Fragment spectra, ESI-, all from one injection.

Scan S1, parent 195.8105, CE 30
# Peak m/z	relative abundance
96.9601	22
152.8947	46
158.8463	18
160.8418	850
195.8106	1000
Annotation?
Reads as inorganic or metal-containing ion. RT 101 s.

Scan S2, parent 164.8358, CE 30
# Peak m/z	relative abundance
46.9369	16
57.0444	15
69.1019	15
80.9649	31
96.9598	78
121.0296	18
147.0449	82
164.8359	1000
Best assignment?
Reads as inorganic or metal-containing ion. A better scan would help confirm this. RT 101 s.

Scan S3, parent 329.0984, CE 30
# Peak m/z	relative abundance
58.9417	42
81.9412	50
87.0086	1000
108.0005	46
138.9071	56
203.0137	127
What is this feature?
Candidate ion formulas, none certain: C13H17N2O8- (45% of fragment height). RT 101 s.

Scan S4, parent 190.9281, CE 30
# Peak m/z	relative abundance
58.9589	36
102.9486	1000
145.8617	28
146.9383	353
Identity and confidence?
Reads as inorganic or metal-containing ion. RT 102 s.

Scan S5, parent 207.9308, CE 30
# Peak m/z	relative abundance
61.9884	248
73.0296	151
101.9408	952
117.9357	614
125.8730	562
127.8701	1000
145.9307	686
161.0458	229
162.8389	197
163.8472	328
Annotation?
Reads as inorganic or metal-containing ion. The spectrum may be mixed. RT 102 s.

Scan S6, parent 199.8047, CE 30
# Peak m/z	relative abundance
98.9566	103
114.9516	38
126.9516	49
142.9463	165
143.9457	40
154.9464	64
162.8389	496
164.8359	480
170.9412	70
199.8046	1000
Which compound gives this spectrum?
Reads as inorganic or metal-containing ion. RT 102 s.

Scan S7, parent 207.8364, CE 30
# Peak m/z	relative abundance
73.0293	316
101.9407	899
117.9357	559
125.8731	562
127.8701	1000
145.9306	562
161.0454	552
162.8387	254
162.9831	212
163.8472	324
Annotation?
Reads as inorganic or metal-containing ion. The spectrum may be mixed. RT 102 s.

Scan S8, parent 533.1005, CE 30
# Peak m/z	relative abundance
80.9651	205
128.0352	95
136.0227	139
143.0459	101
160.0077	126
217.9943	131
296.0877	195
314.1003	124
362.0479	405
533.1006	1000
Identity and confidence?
No confident match or formula. RT 102 s.

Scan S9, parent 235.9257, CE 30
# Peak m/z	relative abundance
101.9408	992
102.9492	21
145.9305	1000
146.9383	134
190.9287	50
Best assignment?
Reads as inorganic or metal-containing ion. RT 102 s.

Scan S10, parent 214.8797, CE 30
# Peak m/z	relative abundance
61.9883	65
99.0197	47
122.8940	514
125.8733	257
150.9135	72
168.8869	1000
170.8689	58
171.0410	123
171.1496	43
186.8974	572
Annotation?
Reads as inorganic or metal-containing ion. RT 102 s.

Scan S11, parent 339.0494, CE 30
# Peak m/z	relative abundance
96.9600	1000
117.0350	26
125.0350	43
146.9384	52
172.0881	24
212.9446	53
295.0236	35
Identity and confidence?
Reads as inorganic or metal-containing ion. RT 102 s.

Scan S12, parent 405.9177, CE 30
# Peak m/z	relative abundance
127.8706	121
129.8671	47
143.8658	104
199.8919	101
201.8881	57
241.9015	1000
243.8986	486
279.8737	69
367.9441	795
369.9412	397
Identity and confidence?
Reads as inorganic or metal-containing ion. RT 102 s.

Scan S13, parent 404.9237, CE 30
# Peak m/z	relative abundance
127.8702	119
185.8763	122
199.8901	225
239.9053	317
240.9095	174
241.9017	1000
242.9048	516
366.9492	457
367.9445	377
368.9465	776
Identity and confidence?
Reads as inorganic or metal-containing ion. RT 103 s.

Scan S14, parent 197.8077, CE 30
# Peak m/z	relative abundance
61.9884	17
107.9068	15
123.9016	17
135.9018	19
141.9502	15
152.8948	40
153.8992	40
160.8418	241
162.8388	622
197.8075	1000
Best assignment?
Reads as inorganic or metal-containing ion. RT 103 s.

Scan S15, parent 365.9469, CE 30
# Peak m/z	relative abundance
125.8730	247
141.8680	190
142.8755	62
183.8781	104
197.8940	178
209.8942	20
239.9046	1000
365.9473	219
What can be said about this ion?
Reads as inorganic or metal-containing ion. RT 103 s.

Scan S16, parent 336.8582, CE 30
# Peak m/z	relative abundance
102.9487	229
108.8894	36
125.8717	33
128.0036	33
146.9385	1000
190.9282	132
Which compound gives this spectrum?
Reads as inorganic or metal-containing ion. RT 103 s.

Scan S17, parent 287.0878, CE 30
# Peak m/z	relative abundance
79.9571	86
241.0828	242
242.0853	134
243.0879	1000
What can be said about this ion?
Ion formula probably C11H15N2O7-. RT 103 s.

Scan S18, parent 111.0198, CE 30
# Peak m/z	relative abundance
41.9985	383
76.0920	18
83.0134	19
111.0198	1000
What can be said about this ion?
Ion C4H3N2O2-, likely [M-H]- of C4H4N2O2; structure open. RT 103 s.
Possible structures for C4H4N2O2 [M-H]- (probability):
  7% Uracil, O=c1cc[nH]c(=O)[nH]1
  4% O=C1C=CC(=NO)N1
  89% other
Annotated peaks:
  41.9985: CNO- (loss of C3H3NO)
  111.0198: C4H3N2O2- precursor

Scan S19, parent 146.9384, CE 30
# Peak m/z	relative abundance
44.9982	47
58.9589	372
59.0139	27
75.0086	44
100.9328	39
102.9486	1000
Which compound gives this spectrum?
Probably not a sample metabolite as such: iron adduct ion, FeC2H3O4-. RT 103 s.

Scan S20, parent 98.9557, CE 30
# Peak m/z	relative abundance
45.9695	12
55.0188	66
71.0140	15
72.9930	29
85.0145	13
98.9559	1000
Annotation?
No confident match or formula. RT 103 s.

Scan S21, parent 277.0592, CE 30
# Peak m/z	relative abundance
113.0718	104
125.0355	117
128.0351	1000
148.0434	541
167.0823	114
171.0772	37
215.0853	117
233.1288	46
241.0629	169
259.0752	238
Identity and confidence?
[M+Cl]- of C10H14N2O5, probably Thymidine, Cc1cn(C2CC(O)C(CO)O2)c(=O)[nH]c1=O. RT 104 s.
Possible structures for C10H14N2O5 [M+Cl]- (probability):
  87% Thymidine, Cc1cn(C2CC(O)C(CO)O2)c(=O)[nH]c1=O
  13% other
Annotated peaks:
  113.0718: C5H9N2O-
  125.0355: C5H5N2O2-
  128.0351: C5H6NO3-
  167.0823: C8H11N2O2-

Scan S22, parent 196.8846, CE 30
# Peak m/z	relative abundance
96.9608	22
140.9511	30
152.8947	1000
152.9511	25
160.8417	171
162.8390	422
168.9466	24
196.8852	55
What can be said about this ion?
Reads as inorganic or metal-containing ion. RT 104 s.

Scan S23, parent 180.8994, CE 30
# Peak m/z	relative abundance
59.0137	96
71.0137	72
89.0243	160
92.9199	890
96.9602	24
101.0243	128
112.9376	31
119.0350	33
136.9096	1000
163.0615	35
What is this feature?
Reads as inorganic or metal-containing ion. A better scan would help confirm this. RT 104 s.

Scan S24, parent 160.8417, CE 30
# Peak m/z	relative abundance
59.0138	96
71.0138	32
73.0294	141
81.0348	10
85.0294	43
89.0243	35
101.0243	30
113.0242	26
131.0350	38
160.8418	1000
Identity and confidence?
No confident match or formula. RT 104 s.

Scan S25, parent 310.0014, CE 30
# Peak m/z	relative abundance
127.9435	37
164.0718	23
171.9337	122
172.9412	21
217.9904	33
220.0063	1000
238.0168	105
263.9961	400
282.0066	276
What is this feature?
Losses from the precursor: CO to 282.0066, CH2O2 to 263.9961. RT 104 s.

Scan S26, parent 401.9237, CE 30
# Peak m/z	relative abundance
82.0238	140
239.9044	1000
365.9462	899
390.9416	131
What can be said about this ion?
Reads as inorganic or metal-containing ion. RT 104 s.

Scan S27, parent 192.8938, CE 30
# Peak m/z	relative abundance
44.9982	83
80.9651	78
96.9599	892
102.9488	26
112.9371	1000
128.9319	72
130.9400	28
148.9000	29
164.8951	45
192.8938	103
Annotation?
Reads as inorganic or metal-containing ion. RT 105 s.

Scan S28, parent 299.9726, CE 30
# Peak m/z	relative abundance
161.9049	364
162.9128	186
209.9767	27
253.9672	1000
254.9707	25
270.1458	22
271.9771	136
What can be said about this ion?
Reads as inorganic or metal-containing ion. RT 105 s.

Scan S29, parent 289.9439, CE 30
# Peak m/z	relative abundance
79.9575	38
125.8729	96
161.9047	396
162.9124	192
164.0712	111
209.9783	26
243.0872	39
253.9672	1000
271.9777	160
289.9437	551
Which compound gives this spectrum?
Reads as inorganic or metal-containing ion. RT 105 s.

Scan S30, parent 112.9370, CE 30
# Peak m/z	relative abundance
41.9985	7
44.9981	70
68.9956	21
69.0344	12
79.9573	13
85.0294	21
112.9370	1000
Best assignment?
No confident match or formula. RT 105 s.

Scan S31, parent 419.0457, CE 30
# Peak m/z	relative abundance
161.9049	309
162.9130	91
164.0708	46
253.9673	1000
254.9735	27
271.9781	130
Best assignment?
Reads as inorganic or metal-containing ion. RT 105 s.

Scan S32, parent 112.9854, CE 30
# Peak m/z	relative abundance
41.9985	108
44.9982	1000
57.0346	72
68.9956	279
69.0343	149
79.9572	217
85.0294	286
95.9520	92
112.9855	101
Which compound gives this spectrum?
Ion C2F3O2-, likely [M-H]- of C2HF3O2; structure open. The spectrum may be mixed. RT 106 s.

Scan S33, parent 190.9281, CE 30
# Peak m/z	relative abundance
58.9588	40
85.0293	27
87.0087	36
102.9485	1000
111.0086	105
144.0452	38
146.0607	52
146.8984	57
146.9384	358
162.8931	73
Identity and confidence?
Reads as inorganic or metal-containing ion. RT 106 s.

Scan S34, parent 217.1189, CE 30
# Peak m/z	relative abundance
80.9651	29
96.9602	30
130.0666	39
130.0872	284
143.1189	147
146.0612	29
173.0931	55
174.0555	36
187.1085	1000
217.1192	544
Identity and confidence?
[M-H]- of C9H18N2O4; probably Serylleucine, CC(C)CC(NC(=O)C(N)CO)C(=O)O or a near isomer. Class: Carboxylic acids and derivatives. RT 107 s.
Possible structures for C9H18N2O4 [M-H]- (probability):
  38% Serylleucine, CC(C)CC(NC(=O)C(N)CO)C(=O)O
  12% Ser-Ile, CCC(C)C(NC(=O)C(N)CO)C(=O)O
  50% other
Annotated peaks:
  130.0872: C6H12NO2- (loss of C3H5NO2)
  143.1189: C7H15N2O- (loss of C2H2O3)
  173.0931: C7H13N2O3- (loss of C2H4O)
  187.1085: C8H15N2O3- (loss of CH2O)
  217.1192: C9H17N2O4- precursor

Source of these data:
Species: Mus musculus
Acquired on: Thermo Orbitrap Exploris 120
Strain: C57BL/6J
Time: 8 weeks
Treatment: saline control (gavage)
Extract: 80% methanol-water
Material: ileal contents
Dose: 0 mg/kg
Dataset: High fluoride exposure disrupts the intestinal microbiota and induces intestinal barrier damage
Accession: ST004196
